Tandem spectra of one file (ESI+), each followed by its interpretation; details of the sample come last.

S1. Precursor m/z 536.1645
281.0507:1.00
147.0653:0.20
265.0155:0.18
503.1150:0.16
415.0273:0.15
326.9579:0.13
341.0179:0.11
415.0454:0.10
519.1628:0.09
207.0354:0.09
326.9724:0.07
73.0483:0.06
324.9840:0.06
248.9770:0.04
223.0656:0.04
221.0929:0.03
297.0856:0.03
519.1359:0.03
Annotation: Reads as siloxane background ion. Estimated probability 0.95. Retention time: 36.7 min.

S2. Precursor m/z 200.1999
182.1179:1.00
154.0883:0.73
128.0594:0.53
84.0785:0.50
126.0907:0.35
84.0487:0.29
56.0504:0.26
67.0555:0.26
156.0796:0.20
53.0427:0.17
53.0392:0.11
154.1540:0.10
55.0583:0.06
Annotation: Fragments with one fitting formula: 56.0504 C3H6N+. No formula scored well. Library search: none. Retention time: 36.8 min.

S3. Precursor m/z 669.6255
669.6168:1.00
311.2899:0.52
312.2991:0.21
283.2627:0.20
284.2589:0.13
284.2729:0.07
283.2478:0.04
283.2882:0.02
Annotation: Ion formula probably C41H82NO5+. The selected precursor is its M+1 isotope peak. Retention time: 36.8 min.

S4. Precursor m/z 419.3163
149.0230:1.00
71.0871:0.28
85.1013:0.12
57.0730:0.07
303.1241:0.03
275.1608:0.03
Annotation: Ion formula probably C26H43O4+. This scan alone may not settle the call. Estimated probability 0.60. Retention time: 36.9 min.
Chance of each structure for C26H42O4 [M+H]+: 0.30 Diisononyl phthalate, CC(C)CCCCCCOC(=O)c1ccccc1C(=O)OCCCCCCC(C)C | 0.03 Bis(3,5,5-trimethylhexyl) phthalate, CC(CCOC(=O)c1ccccc1C(=O)OCCC(C)CC(C)(C)C)CC(C)(C)C | 0.67 something else
Peak assignments: 85.1013 C6H13+ | 149.0230 C8H5O3+

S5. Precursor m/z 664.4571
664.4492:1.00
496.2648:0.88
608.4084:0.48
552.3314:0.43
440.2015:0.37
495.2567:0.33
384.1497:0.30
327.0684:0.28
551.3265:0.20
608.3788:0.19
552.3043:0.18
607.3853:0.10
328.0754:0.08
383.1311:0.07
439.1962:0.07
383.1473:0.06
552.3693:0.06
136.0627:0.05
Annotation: Ion formula probably C42H64O4P+. The selected precursor is its M+1 isotope peak. Retention time: 36.9 min.

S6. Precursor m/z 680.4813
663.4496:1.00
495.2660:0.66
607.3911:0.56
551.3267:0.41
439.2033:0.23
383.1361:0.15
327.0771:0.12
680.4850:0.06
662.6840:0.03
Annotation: The ion is C42H67NO4P+. Likely class: Organic phosphoric acids and derivatives. Estimated probability 0.91. Retention time: 37.0 min.
Peak assignments: 327.0771 C18H16O4P+ | 439.2033 C26H32O4P+ | 495.2660 C30H40O4P+ | 551.3267 C34H48O4P+ | 607.3911 C38H56O4P+ | 680.4850 C42H67NO4P+ precursor

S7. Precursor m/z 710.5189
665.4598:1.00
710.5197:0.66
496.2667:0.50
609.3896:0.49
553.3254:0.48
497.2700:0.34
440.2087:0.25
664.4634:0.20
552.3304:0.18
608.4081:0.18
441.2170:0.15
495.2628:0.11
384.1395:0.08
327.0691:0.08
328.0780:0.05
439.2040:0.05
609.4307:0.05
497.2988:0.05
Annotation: Candidate ion formulas, none certain: C40H72NO9+ (55% of fragment height). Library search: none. Retention time: 37.1 min.

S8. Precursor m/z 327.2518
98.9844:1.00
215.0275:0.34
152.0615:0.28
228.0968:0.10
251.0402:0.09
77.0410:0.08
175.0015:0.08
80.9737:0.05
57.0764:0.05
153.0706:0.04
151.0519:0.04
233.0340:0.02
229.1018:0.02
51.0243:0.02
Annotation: Ion formula probably C19H35O4+. This spectrum alone may not be enough to confirm it. Much of the strong signal is not assigned to this ion. Retention time: 37.2 min.

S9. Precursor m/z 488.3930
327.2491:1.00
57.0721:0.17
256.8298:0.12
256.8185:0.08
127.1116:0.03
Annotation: Ion formula probably C27H54NO6+. Another ion of the same compound would help confirm this. Much of the strong signal is not assigned to this ion. Retention time: 37.3 min.

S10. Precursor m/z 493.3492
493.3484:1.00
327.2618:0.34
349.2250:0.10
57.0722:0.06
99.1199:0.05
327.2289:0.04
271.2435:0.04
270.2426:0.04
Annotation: Ion formula probably C27H50NaO6+. This scan alone may not settle the call. Retention time: 37.3 min.

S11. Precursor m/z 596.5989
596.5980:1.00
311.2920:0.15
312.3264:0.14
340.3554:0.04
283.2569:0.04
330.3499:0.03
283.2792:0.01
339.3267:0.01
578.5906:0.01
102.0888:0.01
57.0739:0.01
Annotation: Ion formula probably C38H78NO3+. This scan alone may not settle the call. Retention time: 37.3 min.

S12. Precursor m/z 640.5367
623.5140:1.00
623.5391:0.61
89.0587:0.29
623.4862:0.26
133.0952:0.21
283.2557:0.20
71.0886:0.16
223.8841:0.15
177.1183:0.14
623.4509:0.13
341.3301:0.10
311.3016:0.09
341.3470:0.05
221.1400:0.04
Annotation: Ion formula probably C34H74NO9+. This scan alone may not settle the call. Retention time: 37.5 min.

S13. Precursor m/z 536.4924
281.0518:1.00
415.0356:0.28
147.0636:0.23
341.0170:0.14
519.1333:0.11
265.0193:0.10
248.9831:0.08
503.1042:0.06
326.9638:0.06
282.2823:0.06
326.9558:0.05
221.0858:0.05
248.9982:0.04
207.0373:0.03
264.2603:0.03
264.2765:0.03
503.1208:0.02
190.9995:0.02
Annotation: Reads as siloxane background ion. Estimated probability 0.95. Retention time: 37.6 min.

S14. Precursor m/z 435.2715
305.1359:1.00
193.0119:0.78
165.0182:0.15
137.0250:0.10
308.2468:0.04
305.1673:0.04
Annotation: Candidate ion formulas, none certain: C23H40NaO6+ (83% of fragment height). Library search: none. Retention time: 37.8 min.

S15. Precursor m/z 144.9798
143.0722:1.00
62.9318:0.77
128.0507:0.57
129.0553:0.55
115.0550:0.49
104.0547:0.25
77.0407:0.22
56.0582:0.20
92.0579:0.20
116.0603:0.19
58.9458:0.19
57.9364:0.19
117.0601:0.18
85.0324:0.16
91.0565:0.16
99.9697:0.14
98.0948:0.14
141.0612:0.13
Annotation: No formula scored well. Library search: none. Retention time: 37.8 min.

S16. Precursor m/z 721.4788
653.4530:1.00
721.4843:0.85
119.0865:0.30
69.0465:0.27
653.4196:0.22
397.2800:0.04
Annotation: Neutral losses: C5H8 to 653.4196. Fragments with one fitting formula: 119.0865 C9H11+. Candidate ion formulas, none certain: C41H70O8P+ (81% of fragment height). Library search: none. Retention time: 38.3 min.

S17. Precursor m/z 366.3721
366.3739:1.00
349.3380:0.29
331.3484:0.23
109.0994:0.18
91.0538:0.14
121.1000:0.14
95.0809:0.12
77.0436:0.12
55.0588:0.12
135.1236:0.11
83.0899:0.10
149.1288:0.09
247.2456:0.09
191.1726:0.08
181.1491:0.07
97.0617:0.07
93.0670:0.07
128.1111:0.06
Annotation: The ion is C24H48NO+. This scan alone may not settle the call. Retention time: 38.3 min.

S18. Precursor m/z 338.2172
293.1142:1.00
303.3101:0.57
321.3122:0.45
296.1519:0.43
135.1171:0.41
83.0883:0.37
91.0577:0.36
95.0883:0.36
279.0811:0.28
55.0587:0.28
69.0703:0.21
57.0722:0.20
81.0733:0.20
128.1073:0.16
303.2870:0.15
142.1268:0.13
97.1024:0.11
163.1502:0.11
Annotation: Ion formula probably C15H32NO7+. This spectrum alone may not be enough to confirm it. Much of the strong signal is not assigned to this ion. Retention time: 38.6 min.

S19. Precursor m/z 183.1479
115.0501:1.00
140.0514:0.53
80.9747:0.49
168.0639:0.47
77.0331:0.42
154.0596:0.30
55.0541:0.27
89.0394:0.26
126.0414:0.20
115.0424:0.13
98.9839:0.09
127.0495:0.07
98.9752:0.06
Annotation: Fragments with one fitting formula: 55.0541 C4H7+. No formula scored well. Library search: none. Retention time: 38.7 min.

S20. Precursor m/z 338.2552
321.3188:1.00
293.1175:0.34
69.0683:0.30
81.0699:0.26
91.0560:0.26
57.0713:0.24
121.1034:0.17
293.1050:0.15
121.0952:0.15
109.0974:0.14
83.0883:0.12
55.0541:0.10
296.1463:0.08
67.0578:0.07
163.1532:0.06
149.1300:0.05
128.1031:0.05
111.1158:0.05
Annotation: Fragments with one fitting formula: 81.0699 C6H9+, 55.0541 C4H7+. No formula scored well. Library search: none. Retention time: 38.9 min.

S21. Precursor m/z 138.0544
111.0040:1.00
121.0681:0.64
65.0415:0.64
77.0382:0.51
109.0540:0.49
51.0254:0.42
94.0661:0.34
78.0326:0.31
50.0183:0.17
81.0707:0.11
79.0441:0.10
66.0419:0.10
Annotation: The ion is C7H8NO2+. Retention time: 39.1 min.

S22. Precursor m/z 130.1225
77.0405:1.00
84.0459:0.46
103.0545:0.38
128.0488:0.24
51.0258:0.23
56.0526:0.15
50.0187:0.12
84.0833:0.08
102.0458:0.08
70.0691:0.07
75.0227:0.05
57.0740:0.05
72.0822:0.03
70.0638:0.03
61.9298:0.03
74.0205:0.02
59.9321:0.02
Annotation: Ion formula probably C7H16NO+. This spectrum alone may not be enough to confirm it. Much of the strong signal is not assigned to this ion. Retention time: 39.4 min.

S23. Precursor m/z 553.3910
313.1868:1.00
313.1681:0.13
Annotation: Ion formula probably C30H58NaO5S+. Another ion of the same compound would help confirm this. Retention time: 39.6 min.

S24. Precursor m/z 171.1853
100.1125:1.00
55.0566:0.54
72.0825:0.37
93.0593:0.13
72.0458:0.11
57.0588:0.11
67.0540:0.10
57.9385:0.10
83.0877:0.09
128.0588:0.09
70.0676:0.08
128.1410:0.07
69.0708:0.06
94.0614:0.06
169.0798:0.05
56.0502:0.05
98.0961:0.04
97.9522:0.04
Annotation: Ion formula probably C10H23N2+. This spectrum alone may not be enough to confirm it. Much of the strong signal is not assigned to this ion. Retention time: 39.7 min.

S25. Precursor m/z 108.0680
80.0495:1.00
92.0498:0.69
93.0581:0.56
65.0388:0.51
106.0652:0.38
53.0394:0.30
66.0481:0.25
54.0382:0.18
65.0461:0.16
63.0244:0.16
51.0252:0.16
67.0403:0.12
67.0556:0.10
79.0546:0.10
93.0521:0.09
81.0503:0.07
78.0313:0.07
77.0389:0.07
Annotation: Fragments with one fitting formula: 92.0498 C6H6N+, 80.0495 C5H6N+, 79.0546 C6H7+, 77.0389 C6H5+, 65.0388 C5H5+, 53.0394 C4H5+. No formula scored well. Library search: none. Retention time: 39.9 min.

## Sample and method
Source given for the study: vinegar
Instrument: Agilent 5977B,  TripleTOF5600
Material: commercial vinegar
Title: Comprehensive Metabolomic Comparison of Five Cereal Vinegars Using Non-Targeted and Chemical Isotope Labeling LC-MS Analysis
Tags: GC-MS, LC-MS
